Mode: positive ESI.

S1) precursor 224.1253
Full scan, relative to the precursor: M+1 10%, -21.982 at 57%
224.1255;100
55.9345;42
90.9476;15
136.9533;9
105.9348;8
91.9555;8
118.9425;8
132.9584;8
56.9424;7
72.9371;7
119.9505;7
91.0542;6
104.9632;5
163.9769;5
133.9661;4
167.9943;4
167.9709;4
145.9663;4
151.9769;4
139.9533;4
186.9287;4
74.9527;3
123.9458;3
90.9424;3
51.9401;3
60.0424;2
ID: Ion formula C10H19NNaO3+; adduct and structure open. Another ion of the same compound would help confirm this. Eluted at 6.1 min. Collision energy 60.

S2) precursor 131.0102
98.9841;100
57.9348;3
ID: Reads as inorganic or metal-containing ion. The spectrum may be mixed. Eluted at 6.2 min. Collision energy 60.

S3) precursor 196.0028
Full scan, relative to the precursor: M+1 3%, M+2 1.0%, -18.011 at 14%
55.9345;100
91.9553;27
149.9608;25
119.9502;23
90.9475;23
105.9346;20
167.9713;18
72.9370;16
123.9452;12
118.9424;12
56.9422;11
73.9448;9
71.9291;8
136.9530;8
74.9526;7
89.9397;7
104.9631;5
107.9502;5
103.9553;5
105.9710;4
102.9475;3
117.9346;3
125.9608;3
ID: Reads as inorganic or metal-containing ion. Eluted at 6.2 min. Collision energy 60.

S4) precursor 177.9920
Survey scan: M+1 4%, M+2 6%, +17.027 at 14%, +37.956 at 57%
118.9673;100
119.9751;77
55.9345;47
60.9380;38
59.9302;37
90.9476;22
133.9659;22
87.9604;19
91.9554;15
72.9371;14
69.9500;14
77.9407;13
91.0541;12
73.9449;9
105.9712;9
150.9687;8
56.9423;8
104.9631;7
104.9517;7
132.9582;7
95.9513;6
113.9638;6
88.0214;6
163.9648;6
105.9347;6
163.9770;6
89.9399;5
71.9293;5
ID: Reads as inorganic or metal-containing ion. Eluted at 6.2 min. Collision energy 60.

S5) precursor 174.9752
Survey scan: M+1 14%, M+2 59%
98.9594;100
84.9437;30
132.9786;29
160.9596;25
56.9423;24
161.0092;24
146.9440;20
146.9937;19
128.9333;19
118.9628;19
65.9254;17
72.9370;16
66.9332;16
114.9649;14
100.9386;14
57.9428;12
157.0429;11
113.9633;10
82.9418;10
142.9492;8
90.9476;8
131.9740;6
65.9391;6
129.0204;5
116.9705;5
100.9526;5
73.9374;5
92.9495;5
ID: Reads as inorganic or metal-containing ion. Eluted at 6.3 min. Collision energy 60.

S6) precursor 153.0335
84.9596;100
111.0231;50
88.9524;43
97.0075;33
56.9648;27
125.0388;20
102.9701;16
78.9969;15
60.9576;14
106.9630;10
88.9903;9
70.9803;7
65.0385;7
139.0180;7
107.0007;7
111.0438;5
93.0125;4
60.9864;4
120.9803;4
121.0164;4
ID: Precursor loses C2H2O to 111.0231. Formula: undetermined. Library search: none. The spectrum may be mixed. Eluted at 6.3 min. Collision energy 60.

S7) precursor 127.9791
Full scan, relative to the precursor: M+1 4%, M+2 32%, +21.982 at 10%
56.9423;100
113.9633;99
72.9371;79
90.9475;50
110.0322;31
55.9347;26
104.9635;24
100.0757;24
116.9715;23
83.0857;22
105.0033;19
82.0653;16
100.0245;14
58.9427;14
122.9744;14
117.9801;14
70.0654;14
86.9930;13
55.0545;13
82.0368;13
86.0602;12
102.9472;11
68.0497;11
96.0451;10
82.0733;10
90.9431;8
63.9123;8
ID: Formula: undetermined. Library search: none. Eluted at 6.3 min. Collision energy 60.

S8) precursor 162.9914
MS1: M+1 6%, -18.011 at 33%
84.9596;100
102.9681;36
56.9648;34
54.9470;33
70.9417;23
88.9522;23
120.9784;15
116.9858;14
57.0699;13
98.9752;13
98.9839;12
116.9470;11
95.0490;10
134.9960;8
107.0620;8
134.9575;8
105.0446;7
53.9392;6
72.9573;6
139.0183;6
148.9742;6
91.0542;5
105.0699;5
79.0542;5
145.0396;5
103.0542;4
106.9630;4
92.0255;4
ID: Reads as inorganic or metal-containing ion. Eluted at 6.4 min. Collision energy 60.

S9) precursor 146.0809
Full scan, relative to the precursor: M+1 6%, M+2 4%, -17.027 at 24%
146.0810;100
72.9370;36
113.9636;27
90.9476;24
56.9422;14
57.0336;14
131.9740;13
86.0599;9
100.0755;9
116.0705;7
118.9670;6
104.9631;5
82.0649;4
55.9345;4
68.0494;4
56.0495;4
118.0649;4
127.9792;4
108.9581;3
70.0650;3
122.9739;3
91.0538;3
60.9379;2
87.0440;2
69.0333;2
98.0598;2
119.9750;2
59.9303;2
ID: Precursor loses CH2O to 116.0705, CH2O2 to 100.0755, C2H4O2 to 86.0599, CH2O2 + H2O to 82.0649. Fragments: 116.0705 C5H10NO2+, 100.0755 C5H10NO+, 86.0599 C4H8NO+, 57.0336 C3H5O+. Ion formula probably C6H12NO3+. Much of the strong signal is not assigned to this ion. Eluted at 6.5 min. Collision energy 60.

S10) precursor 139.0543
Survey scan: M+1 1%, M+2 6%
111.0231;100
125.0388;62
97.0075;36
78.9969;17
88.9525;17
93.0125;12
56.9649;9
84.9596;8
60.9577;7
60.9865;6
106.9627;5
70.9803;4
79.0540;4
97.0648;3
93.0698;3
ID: Precursor loses C2H4 to 111.0231, C3H6 to 97.0075, C2H6O to 93.0125. Formula: undetermined. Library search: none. Eluted at 6.5 min. Collision energy 60.

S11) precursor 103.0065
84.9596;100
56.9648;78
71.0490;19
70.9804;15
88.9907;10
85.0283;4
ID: Reads as inorganic or metal-containing ion. The spectrum may be mixed. Eluted at 6.5 min. Collision energy 60.

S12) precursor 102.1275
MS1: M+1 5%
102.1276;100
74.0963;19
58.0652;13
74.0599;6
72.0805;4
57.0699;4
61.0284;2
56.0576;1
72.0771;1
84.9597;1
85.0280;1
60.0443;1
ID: Precursor loses C2H4 to 74.0963, C2H7N to 57.0699. Main product ions: 74.0963 C4H12N+, 72.0805 C4H10N+, 58.0652 C3H8N+, 57.0699 C4H9+. Likely Triethylamine, CCN(CC)CC (C6H15N, [M+H]+). Eluted at 6.5 min. Collision energy 60.
Possible structures for C6H15N [M+H]+ (probability): Triethylamine, CCN(CC)CC (0.73); other (0.27)

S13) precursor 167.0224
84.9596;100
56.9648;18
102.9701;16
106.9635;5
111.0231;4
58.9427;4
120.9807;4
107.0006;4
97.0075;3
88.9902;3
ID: Reads as inorganic or metal-containing ion. The spectrum may be mixed. Eluted at 6.5 min. Collision energy 60.

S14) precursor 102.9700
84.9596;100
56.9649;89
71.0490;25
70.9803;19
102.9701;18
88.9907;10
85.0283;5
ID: Likely calcium adduct ion: CaCH3O3+. The spectrum may be mixed. Eluted at 6.5 min. Collision energy 60.

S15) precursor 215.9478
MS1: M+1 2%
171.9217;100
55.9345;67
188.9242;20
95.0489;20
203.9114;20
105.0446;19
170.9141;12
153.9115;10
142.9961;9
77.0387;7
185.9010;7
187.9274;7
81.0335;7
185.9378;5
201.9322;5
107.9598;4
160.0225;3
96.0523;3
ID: Reads as inorganic or metal-containing ion. Eluted at 6.6 min. Collision energy 60.

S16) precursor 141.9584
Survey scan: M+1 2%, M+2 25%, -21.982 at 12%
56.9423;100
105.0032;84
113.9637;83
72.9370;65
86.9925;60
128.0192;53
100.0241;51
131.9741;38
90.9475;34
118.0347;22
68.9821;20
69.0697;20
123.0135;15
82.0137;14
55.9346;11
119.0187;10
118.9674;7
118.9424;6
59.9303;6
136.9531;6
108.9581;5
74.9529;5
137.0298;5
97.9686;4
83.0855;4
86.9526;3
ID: Precursor loses CO to 113.9637. Formula: undetermined. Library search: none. Eluted at 6.6 min. Collision energy 60.

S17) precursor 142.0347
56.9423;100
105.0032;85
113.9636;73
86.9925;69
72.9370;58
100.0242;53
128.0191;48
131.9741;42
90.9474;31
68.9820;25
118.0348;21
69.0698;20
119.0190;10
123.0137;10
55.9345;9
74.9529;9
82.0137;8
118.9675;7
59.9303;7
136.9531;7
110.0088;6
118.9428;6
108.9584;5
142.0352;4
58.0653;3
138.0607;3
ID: Precursor loses C2H2O to 100.0242. Formula: undetermined. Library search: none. The spectrum may be mixed. Eluted at 6.6 min. Collision energy 60.

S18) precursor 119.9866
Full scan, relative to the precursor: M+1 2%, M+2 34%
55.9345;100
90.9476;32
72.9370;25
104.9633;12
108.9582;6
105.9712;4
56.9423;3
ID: Reads as inorganic or metal-containing ion. Eluted at 6.6 min. Collision energy 60.

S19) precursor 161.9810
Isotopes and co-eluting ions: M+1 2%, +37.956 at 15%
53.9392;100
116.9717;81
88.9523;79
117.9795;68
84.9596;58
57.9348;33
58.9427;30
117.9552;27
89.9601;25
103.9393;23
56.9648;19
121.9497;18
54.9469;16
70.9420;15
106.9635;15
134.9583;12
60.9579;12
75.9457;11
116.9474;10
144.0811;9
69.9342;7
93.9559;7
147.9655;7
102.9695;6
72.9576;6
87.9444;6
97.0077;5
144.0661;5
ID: Reads as inorganic or metal-containing ion. Eluted at 6.7 min. Collision energy 60.

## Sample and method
Mass spectrometer: Thermo Q Exactive Orbitrap
Run type: standard
Material: cytokinins mix
Method: positive mode
This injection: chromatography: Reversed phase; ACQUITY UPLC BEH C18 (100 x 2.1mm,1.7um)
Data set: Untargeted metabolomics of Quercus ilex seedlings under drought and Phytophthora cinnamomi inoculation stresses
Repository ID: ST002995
